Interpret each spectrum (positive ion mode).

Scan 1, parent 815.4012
m/z 86.0967: 14.7 (C5H12N+); 101.0708: 7.7 (C4H9N2O+); 120.0804: 41.5; 136.0761: 12.8 (C8H10NO+); 173.1285: 16.7 (C8H17N2O2+); 199.1088: 22.8 (C12H13N3+•); 201.1242: 9.6; 226.1190: 9.9 (C10H16N3O3+); 227.1034: 88.7; 228.1069: 10.0; 233.1641: 7.3 (C14H21N2O+); 245.1878: 21.3 (C15H23N3+•); 279.1713: 17.3 (C18H21N3+•); 283.1458: 20.9 (C22H19+); 311.1395: 10.4 (C18H19N2O3+); 340.1884: 57.1; 341.1919: 7.4; 354.2153: 11.5; 487.2554: 9.8; 505.2678: 100.0; 506.2716: 31.5; 537.2401: 7.6; 650.3216: 11.3 (C39H44N3O6+); 730.4147: 7.8; 732.4344: 8.6; 781.9710: 13.0; 782.4727: 9.6; 815.4029: 9.2 (precursor)
-> Tentatively CC(C)CC(NC(=O)C(CCC(=O)O)NC(=O)C1CCCN1C(=O)C(Cc1ccc(O)cc1)NC(=O)C(N)Cc1ccccc1)C(=O)NC(Cc1ccccc1)C(=O)O or a related isomer (C43H54N6O10, [M+H]+). Estimated probability 0.51. Eluted at 4.2 min.
Possible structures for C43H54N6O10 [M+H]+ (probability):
CC(C)CC(NC(=O)C(CCC(=O)O)NC(=O)C1CCCN1C(=O)C(Cc1ccc(O)cc1)NC(=O)C(N)Cc1ccccc1)C(=O)NC(Cc1ccccc1)C(=O)O (36%)
not listed (64%)

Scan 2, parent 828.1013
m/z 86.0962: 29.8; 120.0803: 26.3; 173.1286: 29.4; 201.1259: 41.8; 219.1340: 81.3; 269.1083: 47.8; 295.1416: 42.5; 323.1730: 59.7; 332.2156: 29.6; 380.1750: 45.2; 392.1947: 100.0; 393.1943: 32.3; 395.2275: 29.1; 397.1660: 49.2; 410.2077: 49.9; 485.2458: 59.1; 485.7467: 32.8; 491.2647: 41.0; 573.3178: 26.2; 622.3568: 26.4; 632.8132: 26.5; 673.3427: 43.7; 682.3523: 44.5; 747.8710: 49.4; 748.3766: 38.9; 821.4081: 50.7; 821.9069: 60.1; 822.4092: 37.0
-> By mass alone: 86.0962 C5H12N+. Commonly read as 86.0962 (leucine or isoleucine immonium), though other structures fit. No confident formula. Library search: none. Eluted at 4.2 min.

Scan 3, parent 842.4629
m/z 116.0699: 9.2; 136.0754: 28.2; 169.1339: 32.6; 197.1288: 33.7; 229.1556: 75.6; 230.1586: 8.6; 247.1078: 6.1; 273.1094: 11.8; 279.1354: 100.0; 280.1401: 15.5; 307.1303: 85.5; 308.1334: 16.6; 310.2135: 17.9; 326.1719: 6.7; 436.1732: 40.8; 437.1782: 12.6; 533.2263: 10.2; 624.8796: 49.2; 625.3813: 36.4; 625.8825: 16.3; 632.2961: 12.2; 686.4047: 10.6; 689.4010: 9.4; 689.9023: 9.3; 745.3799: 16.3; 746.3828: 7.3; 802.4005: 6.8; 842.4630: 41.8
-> By mass alone: 169.1339 C9H17N2O+, 116.0699 C5H10NO2+. No confident formula. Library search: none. Eluted at 4.2 min.

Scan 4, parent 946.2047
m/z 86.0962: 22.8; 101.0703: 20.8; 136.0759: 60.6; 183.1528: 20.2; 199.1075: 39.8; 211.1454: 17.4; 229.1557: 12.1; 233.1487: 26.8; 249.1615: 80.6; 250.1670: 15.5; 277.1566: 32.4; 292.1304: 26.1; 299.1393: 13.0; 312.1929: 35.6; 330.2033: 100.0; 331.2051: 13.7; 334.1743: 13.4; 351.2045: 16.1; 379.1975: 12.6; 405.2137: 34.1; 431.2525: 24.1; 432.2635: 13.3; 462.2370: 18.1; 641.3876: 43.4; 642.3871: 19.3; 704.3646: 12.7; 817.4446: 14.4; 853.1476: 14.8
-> By mass alone: 136.0759 C8H10NO+, 101.0703 C4H9N2O+, 86.0962 C5H12N+. Commonly read as 136.0759 (tyrosine immonium), 86.0962 (leucine or isoleucine immonium), though other structures fit. No confident formula. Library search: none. Eluted at 4.2 min.

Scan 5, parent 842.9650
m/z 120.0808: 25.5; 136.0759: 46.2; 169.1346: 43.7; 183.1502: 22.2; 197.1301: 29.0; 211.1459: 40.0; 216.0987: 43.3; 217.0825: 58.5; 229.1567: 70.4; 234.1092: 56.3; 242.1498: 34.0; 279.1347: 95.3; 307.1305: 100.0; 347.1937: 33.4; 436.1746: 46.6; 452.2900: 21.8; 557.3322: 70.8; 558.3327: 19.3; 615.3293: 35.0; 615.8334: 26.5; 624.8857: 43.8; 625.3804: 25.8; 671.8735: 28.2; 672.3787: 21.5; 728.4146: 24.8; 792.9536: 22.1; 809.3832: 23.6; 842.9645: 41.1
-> By mass alone: 136.0759 C8H10NO+. Commonly read as 136.0759 (tyrosine immonium), though other structures fit. No confident formula. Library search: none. Eluted at 4.2 min.

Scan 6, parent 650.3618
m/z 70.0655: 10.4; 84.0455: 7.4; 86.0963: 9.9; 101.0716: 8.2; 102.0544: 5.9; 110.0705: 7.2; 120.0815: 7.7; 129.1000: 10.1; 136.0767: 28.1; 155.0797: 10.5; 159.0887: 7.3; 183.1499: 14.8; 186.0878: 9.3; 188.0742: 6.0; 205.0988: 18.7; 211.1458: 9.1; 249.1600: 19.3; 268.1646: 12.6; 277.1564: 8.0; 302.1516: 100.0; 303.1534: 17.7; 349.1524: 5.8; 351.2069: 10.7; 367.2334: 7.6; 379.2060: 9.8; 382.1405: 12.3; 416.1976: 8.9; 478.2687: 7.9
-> By mass alone: 110.0705 C5H8N3+, 102.0544 C4H8NO2+, 101.0716 C4H9N2O+, 86.0963 C5H12N+, 70.0655 C4H8N+. No confident formula. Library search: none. Eluted at 4.3 min.

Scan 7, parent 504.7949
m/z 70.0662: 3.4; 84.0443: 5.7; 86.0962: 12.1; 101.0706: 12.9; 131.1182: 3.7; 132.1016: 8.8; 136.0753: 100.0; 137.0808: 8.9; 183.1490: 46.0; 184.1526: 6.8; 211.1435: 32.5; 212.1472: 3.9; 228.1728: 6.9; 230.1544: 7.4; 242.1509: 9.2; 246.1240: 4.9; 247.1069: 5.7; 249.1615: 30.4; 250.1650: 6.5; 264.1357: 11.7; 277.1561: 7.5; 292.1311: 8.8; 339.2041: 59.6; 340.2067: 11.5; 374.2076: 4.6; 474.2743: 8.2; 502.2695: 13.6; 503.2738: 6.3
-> By mass alone: 101.0706 C4H9N2O+, 86.0962 C5H12N+, 84.0443 C4H6NO+. No confident formula. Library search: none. Eluted at 4.3 min.

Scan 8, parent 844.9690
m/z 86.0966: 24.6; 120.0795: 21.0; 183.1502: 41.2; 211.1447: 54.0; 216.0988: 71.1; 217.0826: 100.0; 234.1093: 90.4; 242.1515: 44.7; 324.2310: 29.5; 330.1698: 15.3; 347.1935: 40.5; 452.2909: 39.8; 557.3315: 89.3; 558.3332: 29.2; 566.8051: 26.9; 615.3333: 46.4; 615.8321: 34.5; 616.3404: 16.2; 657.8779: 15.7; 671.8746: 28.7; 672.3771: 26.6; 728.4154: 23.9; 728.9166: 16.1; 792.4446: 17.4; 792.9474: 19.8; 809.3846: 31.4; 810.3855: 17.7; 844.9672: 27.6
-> By mass alone: 86.0966 C5H12N+. Commonly read as 86.0966 (leucine or isoleucine immonium), though other structures fit. No confident formula. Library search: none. Eluted at 4.3 min.

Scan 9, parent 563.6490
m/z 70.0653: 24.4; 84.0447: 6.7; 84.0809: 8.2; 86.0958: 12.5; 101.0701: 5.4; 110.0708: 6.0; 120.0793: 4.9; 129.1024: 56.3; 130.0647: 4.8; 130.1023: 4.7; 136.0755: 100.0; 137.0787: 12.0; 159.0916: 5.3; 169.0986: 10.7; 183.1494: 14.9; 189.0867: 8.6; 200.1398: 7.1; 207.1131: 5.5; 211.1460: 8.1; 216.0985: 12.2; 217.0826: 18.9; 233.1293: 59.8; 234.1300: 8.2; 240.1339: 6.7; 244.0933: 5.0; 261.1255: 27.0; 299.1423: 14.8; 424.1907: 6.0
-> By mass alone: 159.0916 C10H11N2+, 136.0755 C8H10NO+, 129.1024 C6H13N2O+, 110.0708 C5H8N3+, 101.0701 C4H9N2O+, 86.0958 C5H12N+, 84.0809 C5H10N+, 84.0447 C4H6NO+, 70.0653 C4H8N+. Commonly read as 136.0755 (tyrosine immonium), 70.0653 (proline immonium), though other structures fit. No confident formula. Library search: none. Eluted at 4.3 min.

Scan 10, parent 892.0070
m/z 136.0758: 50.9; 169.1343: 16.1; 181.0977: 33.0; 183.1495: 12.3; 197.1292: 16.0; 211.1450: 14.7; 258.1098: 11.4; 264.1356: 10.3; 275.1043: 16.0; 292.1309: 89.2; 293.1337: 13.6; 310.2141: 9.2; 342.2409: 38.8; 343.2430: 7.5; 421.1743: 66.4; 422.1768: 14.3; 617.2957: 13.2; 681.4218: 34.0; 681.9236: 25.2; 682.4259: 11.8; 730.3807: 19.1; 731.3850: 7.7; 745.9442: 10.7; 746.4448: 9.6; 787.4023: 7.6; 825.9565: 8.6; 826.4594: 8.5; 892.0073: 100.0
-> Neutral losses: C6H10O4 to 745.9442. By mass alone: 136.0758 C8H10NO+. Commonly read as 136.0758 (tyrosine immonium), though other structures fit. No confident formula. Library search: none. Eluted at 4.3 min.

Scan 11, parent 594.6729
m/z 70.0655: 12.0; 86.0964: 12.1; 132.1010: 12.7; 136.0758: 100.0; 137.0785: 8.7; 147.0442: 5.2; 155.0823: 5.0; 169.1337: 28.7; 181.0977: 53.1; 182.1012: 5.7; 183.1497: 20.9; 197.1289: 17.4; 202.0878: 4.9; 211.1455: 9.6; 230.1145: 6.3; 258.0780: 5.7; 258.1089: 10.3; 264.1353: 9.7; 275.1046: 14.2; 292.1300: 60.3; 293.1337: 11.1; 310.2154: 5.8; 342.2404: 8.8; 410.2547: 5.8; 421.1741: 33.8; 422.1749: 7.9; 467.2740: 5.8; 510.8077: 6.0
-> By mass alone: 169.1337 C9H17N2O+, 136.0758 C8H10NO+, 86.0964 C5H12N+, 70.0655 C4H8N+. Commonly read as 136.0758 (tyrosine immonium), though other structures fit. No confident formula. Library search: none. Eluted at 4.3 min.

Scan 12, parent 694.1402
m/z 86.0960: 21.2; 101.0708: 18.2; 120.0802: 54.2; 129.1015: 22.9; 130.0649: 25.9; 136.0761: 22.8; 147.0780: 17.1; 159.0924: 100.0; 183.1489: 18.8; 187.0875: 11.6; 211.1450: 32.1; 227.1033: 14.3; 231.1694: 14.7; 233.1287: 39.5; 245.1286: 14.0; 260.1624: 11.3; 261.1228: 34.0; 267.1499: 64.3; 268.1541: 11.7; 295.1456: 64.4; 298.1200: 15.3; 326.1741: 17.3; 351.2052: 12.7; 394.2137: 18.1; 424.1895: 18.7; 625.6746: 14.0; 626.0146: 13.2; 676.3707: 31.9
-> By mass alone: 136.0761 C8H10NO+, 130.0649 C9H8N+, 101.0708 C4H9N2O+, 86.0960 C5H12N+. Commonly read as 136.0761 (tyrosine immonium), 130.0649 (indole methylene), 86.0960 (leucine or isoleucine immonium), though other structures fit. No confident formula. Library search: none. Eluted at 4.3 min.

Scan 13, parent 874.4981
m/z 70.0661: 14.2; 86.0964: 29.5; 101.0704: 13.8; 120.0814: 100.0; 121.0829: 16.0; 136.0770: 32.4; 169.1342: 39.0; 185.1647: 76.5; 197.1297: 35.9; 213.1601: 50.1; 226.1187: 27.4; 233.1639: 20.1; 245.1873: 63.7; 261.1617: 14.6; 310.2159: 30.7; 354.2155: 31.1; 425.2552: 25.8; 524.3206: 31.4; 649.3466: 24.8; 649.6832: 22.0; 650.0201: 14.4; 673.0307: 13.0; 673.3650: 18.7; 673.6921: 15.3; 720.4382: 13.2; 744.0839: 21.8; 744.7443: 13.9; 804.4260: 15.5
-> By mass alone: 101.0704 C4H9N2O+, 86.0964 C5H12N+. Commonly read as 86.0964 (leucine or isoleucine immonium), though other structures fit. No confident formula. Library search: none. Eluted at 4.3 min.

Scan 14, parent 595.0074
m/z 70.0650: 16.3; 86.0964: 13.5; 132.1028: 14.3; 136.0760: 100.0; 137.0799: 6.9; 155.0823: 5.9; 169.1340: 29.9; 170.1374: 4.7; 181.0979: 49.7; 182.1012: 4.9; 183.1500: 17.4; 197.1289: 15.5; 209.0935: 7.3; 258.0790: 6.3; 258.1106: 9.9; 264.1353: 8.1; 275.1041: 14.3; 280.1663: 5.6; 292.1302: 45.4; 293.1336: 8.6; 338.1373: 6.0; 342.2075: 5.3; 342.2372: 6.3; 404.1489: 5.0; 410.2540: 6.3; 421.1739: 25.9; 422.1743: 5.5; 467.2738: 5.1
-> By mass alone: 169.1340 C9H17N2O+, 136.0760 C8H10NO+, 86.0964 C5H12N+, 70.0650 C4H8N+. Commonly read as 136.0760 (tyrosine immonium), 70.0650 (proline immonium), though other structures fit. No confident formula. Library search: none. Eluted at 4.3 min.

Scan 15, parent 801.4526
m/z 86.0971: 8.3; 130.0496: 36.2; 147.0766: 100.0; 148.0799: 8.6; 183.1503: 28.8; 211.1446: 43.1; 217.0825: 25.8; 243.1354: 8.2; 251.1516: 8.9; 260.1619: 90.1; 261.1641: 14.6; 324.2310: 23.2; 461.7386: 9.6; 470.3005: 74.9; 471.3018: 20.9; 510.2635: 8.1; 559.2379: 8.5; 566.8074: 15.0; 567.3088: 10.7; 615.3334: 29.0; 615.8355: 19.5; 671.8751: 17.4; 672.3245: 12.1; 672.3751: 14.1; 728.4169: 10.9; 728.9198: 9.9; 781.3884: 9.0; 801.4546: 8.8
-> By mass alone: 130.0496 C5H8NO3+, 86.0971 C5H12N+. No confident formula. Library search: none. Eluted at 4.3 min.

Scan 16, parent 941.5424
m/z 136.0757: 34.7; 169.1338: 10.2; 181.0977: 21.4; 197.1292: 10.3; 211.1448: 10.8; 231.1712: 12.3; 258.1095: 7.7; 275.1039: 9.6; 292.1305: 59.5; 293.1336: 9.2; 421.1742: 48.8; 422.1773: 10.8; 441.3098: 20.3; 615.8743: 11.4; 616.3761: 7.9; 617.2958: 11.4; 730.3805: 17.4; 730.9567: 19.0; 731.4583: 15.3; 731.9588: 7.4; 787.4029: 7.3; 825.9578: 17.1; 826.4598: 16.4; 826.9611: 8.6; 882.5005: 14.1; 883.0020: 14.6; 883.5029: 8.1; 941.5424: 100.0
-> By mass alone: 169.1338 C9H17N2O+, 136.0757 C8H10NO+. Commonly read as 136.0757 (tyrosine immonium), though other structures fit. No confident formula. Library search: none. Eluted at 4.4 min.

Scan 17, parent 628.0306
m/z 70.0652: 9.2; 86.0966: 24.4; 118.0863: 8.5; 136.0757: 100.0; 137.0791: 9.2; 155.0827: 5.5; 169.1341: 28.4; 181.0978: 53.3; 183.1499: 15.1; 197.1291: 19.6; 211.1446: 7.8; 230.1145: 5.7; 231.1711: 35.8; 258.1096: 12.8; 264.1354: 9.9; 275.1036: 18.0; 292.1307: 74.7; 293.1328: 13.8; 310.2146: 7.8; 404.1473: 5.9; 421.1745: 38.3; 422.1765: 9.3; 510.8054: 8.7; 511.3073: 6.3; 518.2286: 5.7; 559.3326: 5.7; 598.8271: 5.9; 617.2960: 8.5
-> By mass alone: 169.1341 C9H17N2O+, 136.0757 C8H10NO+, 118.0863 C5H12NO2+, 86.0966 C5H12N+, 70.0652 C4H8N+. Commonly read as 136.0757 (tyrosine immonium), 86.0966 (leucine or isoleucine immonium), though other structures fit. No confident formula. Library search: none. Eluted at 4.4 min.

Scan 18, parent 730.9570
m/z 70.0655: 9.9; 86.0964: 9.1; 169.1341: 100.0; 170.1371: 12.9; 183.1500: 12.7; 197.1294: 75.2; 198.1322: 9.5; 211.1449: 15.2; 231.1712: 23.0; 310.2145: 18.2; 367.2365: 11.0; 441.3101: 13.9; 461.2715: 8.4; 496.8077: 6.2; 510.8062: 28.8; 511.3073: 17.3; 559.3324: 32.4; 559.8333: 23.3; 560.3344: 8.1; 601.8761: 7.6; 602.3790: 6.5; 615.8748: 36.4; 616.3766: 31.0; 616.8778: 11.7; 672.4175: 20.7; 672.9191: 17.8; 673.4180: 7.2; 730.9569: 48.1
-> By mass alone: 169.1341 C9H17N2O+, 86.0964 C5H12N+, 70.0655 C4H8N+. No confident formula. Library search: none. Eluted at 4.4 min.

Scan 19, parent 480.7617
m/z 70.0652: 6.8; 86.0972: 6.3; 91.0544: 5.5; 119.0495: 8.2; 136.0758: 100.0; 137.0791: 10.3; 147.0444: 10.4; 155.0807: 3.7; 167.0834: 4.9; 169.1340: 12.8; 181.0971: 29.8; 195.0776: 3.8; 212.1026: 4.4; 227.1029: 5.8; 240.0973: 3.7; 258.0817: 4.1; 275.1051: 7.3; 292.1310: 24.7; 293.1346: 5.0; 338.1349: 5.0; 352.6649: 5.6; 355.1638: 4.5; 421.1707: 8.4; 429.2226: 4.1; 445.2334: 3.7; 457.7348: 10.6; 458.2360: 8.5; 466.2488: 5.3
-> By mass alone: 169.1340 C9H17N2O+, 136.0758 C8H10NO+, 91.0544 C7H7+, 70.0652 C4H8N+. Commonly read as 136.0758 (tyrosine immonium), though other structures fit. No confident formula. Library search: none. Eluted at 4.4 min.

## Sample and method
Sample origin: Mus musculus
Mass spectrometer: impact
Preparation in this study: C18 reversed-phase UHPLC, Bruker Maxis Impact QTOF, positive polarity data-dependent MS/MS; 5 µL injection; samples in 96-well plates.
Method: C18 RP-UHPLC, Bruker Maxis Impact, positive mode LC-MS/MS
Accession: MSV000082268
